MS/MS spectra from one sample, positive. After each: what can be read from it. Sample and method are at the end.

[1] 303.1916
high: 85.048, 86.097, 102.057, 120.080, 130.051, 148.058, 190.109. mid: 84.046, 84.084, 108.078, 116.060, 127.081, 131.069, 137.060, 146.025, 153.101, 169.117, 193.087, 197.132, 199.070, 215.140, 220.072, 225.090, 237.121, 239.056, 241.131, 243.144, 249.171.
Ion formula probably C14H27N2O5+. This scan alone may not settle the call. Some main peaks are unassigned, so the spectrum may be mixed. Retention time: 2.6 min.

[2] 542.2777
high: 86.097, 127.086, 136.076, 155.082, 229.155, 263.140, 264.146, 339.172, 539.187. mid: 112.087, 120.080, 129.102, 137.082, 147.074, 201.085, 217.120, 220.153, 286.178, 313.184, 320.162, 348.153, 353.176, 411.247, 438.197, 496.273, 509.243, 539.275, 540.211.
Mass differences fit CH2O2 to 496.273. Fragments with one fitting formula: 136.076 C8H10NO+, 129.102 C6H13N2O+, 86.097 C5H12N+. Often a marker: 136.076 (tyrosine immonium), 86.097 (leucine or isoleucine immonium); isomers are possible. Retention time: 2.6 min.

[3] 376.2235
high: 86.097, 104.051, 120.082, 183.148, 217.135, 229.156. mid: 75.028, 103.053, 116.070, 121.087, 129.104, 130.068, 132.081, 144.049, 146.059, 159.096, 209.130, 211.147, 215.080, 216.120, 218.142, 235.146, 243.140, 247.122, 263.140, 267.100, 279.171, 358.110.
Ion C20H30N3O4+, likely [M+H]+ of C20H29N3O4; structure open. Estimated probability 0.76. Retention time: 2.7 min.
Chance of each structure for C20H29N3O4 [M+H]+: Pro-Leu-Phe, CC(C)CC(NC(=O)C1CCCN1)C(=O)NC(Cc1ccccc1)C(=O)O (0.14) | Ile-Phe-Pro, CCC(C)C(N)C(=O)NC(Cc1ccccc1)C(=O)N1CCCC1C(=O)O (0.09) | Phe-Pro-Ile, CCC(C)C(NC(=O)C1CCCN1C(=O)C(N)Cc1ccccc1)C(=O)O (0.08) | none of these (0.69)
Peaks: 86.097: C5H12N+ | 116.070: C5H10NO2+ | 120.082: C8H10N+ | 132.081: C9H10N+ | 146.059: C9H8NO+ | 183.148: C10H19N2O+ | 211.147: C16H19+ | 215.080: C12H11N2O2+ | 218.142: C13H18N2O+• | 247.122: C17H15N2+ | 263.140: C17H17N3+• | 279.171: C15H23N2O3+

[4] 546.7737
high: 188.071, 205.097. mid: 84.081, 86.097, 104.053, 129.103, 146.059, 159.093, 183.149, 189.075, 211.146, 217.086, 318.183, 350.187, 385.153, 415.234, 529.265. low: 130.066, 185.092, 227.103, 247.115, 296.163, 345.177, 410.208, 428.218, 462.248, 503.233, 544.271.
Fragments with one fitting formula: 129.103 C6H13N2O+, 86.097 C5H12N+, 84.081 C5H10N+. Retention time: 2.7 min.

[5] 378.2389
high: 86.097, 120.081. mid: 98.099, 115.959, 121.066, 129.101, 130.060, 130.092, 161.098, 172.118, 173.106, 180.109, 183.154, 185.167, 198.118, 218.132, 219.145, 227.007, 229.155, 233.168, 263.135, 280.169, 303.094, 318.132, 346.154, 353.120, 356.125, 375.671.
Ion C20H32N3O4+, likely [M+H]+ of C20H31N3O4; structure open. Estimated probability 0.82. Retention time: 2.7 min.
Chance of each structure for C20H31N3O4 [M+H]+: Leu-Phe-Val, CC(C)CC(N)C(=O)NC(Cc1ccccc1)C(=O)NC(C(=O)O)C(C)C (0.19) | Leu-Val-Phe, CC(C)CC(N)C(=O)NC(C(=O)NC(Cc1ccccc1)C(=O)O)C(C)C (0.10) | Ile-Phe-Val, CCC(C)C(N)C(=O)NC(Cc1ccccc1)C(=O)NC(C(=O)O)C(C)C (0.04) | Phe-Leu-Val, CC(C)CC(NC(=O)C(N)Cc1ccccc1)C(=O)NC(C(=O)O)C(C)C (0.03) | none of these (0.64)
Peaks: 86.097: C5H12N+ | 120.081: C8H10N+ | 121.066: C8H9O+ | 129.101: C6H13N2O+ | 130.060: C4H8N3O2+ | 229.155: C11H21N2O3+ | 280.169: C19H22NO+

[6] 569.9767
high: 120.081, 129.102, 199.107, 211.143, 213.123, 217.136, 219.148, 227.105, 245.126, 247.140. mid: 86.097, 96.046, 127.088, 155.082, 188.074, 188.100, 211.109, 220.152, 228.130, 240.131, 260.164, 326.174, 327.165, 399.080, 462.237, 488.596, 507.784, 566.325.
Fragments with one fitting formula: 129.102 C6H13N2O+, 120.081 C8H10N+, 86.097 C5H12N+. Often a marker: 120.081 (phenylalanine immonium), 86.097 (leucine or isoleucine immonium); isomers are possible. Retention time: 2.7 min.

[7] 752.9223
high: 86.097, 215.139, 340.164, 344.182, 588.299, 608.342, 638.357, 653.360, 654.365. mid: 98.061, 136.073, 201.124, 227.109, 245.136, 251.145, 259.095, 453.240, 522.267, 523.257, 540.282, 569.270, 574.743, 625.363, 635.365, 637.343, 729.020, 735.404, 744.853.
Fragments with one fitting formula: 98.061 C5H8NO+, 86.097 C5H12N+. Often a marker: 86.097 (leucine or isoleucine immonium); isomers are possible. Retention time: 2.8 min.

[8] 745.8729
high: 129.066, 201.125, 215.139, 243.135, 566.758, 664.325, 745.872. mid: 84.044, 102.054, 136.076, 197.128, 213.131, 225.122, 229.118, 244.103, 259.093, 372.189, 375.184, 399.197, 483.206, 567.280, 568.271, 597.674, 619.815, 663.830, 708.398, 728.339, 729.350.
Fragments with one fitting formula: 136.076 C8H10NO+, 129.066 C5H9N2O2+, 102.054 C4H8NO2+, 84.044 C4H6NO+. Often a marker: 136.076 (tyrosine immonium); isomers are possible. Retention time: 2.8 min.

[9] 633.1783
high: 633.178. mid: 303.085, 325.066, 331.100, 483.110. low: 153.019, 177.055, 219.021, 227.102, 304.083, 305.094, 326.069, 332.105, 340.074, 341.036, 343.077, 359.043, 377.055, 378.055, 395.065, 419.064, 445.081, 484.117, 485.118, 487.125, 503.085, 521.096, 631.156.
Likely Hesperidin, COc1ccc(C2CC(=O)c3c(O)cc(OC4OC(COC5OC(C)C(O)C(O)C5O)C(O)C(O)C4O)cc3O2)cc1O or a close isomer (C28H34O15, [M+Na]+). Likely class: Flavonoids. Estimated probability 0.87. Retention time: 2.8 min.
Chance of each structure for C28H34O15 [M+Na]+: Hesperidin, COc1ccc(C2CC(=O)c3c(O)cc(OC4OC(COC5OC(C)C(O)C(O)C5O)C(O)C(O)C4O)cc3O2)cc1O (0.30) | Neohesperidin, COc1ccc(C2CC(=O)c3c(O)cc(OC4OC(CO)C(O)C(O)C4OC4OC(C)C(O)C(O)C4O)cc3O2)cc1O (0.10) | COc1cc(C2CC(=O)c3c(O)cc(OC4OC(CO)C(O)C(O)C4OC4OC(C)C(O)C(O)C4O)cc3O2)ccc1O (0.04) | none of these (0.56)
Peaks: 153.019: C7H5O4+ | 177.055: C10H9O3+ | 325.066: C16H14NaO6+ | 331.100: C12H20NaO9+ | 359.043: C8H16NaO14+ | 483.110: C19H24NaO13+ | 487.125: C24H23O11+ | 633.178: C28H34NaO15+ (precursor)

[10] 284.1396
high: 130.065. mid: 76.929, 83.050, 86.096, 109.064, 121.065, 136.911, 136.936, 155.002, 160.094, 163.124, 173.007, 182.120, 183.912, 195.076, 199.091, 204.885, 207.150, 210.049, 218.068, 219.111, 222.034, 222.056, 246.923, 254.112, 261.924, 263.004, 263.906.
Ion C16H18N3O2+, likely [M+H]+ of C16H17N3O2; structure open. Estimated probability 0.90. Retention time: 2.9 min.
Chance of each structure for C16H17N3O2 [M+H]+: cyclo(L-Trp-L-Pro), O=C1NC(Cc2c[nH]c3ccccc23)C(=O)N2CCCC12 (0.26) | CC=C1NC(=O)C(Cc2c[nH]c3ccccc23)N(C)C1=O (0.04) | none of these (0.70)
Peaks: 83.050: C5H7O+ | 86.096: C5H12N+ | 109.064: C7H9O+ | 121.065: C8H9O+ | 130.065: C9H8N+

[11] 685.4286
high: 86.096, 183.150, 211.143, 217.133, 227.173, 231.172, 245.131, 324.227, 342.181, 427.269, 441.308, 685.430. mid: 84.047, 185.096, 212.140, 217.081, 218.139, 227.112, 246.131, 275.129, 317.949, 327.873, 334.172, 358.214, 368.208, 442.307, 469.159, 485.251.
Ion formula probably C36H57N6O7+. Estimated probability 0.65. Retention time: 3.3 min.
Chance of each structure for C36H56N6O7 [M+H]+: CCC(C)C(NC(=O)C(NC(=O)C1CCCN1C(=O)C(Cc1ccccc1)NC(=O)C1CCCN1)C(C)CC)C(=O)NC(C(=O)O)C(C)C (0.19) | CCC(C)C(N)C(=O)N1CCCC1C(=O)NC(Cc1ccccc1)C(=O)N1CCCC1C(=O)NC(CC(C)C)C(=O)NC(C(=O)O)C(C)C (in silico) (0.03) | none of these (0.78)
Peaks: 86.096: C5H12N+ | 185.096: C13H13O+ | 211.143: C11H19N2O2+ | 212.140: C10H18N3O2+ | 217.081: C8H13N2O5+ | 217.133: C13H17N2O+ | 227.112: C8H19O7+ | 231.172: C14H21N3+• | 245.131: C19H17+ | 324.227: C17H30N3O3+ | 334.172: C12H24N5O6+ | 342.181: C19H24N3O3+ | 441.308: C22H41N4O5+ | 442.307: C26H40N3O3+ | 685.430: C36H57N6O7+ (precursor)

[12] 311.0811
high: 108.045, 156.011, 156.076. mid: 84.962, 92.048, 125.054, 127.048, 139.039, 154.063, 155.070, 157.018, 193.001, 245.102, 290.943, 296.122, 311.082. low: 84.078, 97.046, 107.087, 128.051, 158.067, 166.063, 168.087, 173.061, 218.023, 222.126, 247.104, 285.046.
[M+H]+ of C12H14N4O4S, probably Sulfadimethoxine, COc1cc(NS(=O)(=O)c2ccc(N)cc2)nc(OC)n1. Likely class: Benzene and substituted derivatives. Estimated probability 0.75. Retention time: 3.4 min.
Chance of each structure for C12H14N4O4S [M+H]+: Sulfadimethoxine, COc1cc(NS(=O)(=O)c2ccc(N)cc2)nc(OC)n1 (0.75) | sulphamoprine, COc1cc(OC)nc(NS(=O)(=O)c2ccc(N)cc2)n1 (0.09) | Sulfadoxine, COc1ncnc(NS(=O)(=O)c2ccc(N)cc2)c1OC (0.05) | none of these (0.11)
Peaks: 108.045: C6H6NO+ | 139.039: C7H7O3+ | 155.070: C8H11O3+ | 156.011: C6H6NO2S+ from *S(=O)(=O)c1ccc(N)cc1 | 156.076: C6H10N3O2+ from *Nc1cc(OC)nc(OC)n1 | 157.018: C4H5N4OS+ | 218.023: C6H8N3O4S+ from *S(=O)(=O)Nc1cc(OC)nc(OC)n1 | 245.102: C12H13N4O2+ | 311.082: C12H15N4O4S+ (precursor)

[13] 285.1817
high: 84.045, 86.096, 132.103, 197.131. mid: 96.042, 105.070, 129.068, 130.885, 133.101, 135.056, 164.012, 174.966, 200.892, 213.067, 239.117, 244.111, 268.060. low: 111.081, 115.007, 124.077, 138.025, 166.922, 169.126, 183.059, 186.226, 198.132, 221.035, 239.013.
Ion formula probably C14H25N2O4+. Likely class: Carboxylic acids and derivatives. Estimated probability 0.53. Retention time: 3.5 min.
Peaks: 84.045: C4H6NO+ | 86.096: C5H12N+ | 105.070: C8H9+ | 111.081: C7H11O+ | 132.103: C6H14NO2+ | 133.101: C10H13+ | 135.056: C7H7N2O+

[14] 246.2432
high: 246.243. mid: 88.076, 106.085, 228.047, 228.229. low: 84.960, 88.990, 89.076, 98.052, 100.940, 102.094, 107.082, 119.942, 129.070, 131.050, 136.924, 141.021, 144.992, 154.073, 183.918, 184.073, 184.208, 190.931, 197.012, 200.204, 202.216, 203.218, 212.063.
Composition C14H32NO2+; not identified further. Retention time: 3.6 min.

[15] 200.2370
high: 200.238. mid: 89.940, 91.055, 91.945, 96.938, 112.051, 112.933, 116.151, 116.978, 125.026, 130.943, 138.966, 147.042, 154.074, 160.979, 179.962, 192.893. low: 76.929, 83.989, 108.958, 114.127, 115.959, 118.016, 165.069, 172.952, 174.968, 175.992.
Ion formula probably C13H30N+. Retention time: 3.8 min.

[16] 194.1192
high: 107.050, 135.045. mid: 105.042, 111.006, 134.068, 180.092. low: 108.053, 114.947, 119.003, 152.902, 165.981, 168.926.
Mass differences fit C3H9N to 135.045. Fragments with one fitting formula: 107.050 C7H7O+. Retention time: 3.9 min.

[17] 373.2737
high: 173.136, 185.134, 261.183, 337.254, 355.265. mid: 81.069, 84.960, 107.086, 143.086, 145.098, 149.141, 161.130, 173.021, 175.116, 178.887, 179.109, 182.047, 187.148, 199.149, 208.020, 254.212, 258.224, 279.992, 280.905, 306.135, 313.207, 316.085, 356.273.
Composition C24H37O3+; not identified further. Retention time: 4.0 min.

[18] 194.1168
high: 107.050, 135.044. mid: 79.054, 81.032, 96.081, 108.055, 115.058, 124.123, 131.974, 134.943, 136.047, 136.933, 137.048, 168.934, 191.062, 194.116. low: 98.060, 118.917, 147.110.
Composition C11H16NO2+; not identified further. This scan alone may not settle the call. Estimated probability 0.97. Retention time: 4.1 min.
Peaks: 79.054: C6H7+ | 96.081: C6H10N+ | 107.050: C7H7O+ | 135.044: C8H7O2+ | 194.116: C11H16NO2+ (precursor)

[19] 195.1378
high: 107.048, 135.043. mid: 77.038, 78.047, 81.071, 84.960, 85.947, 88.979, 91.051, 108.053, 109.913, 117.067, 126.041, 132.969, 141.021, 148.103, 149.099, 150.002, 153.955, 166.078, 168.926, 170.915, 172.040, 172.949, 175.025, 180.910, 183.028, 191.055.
Ion formula probably C12H19O2+. This scan alone may not settle the call. Some main peaks are unassigned, so the spectrum may be mixed. Retention time: 4.1 min.

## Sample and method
Sample origin: Peptoniphilus sp. oral taxon 386
Acquired on: maXis
Preparation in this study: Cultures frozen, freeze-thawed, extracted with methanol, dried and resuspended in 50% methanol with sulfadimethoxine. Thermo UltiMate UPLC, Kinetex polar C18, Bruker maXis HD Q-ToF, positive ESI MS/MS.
This injection: strain: Peptoniphilus sp. F0131; time: 72 h anaerobic incubation; medium: fecal culture medium with bile salts; extract: methanol; material: bacterial culture; method: polar C18 reverse phase, positive ESI, maXis Q-ToF
Study: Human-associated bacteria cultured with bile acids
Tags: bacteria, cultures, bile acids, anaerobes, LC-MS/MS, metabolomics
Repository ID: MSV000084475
